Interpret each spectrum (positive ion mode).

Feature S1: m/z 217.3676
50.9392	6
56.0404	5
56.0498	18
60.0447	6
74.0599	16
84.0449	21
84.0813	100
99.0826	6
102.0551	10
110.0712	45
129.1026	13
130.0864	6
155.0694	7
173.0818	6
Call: Unknown. The spectrum may be mixed. It comes off at 0.8 min. Collision energy 30.

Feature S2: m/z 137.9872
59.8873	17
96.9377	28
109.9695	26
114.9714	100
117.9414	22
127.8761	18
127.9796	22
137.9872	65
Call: Reads as inorganic or metal-containing ion. Estimated probability 0.80. It comes off at 0.5 min. Collision energy 30.

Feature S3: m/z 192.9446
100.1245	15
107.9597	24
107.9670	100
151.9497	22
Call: Reads as inorganic or metal-containing ion. Estimated probability 0.80. It comes off at 0.5 min. Collision energy 30.

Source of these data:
MS platform: Thermo Q Exactive Orbitrap
Run type: pooled QC
Sample: chromatography: Reversed phase; Thermo Hypersil GOLD aQ (100 x 2.1mm,1.9um); material: Feces
Study: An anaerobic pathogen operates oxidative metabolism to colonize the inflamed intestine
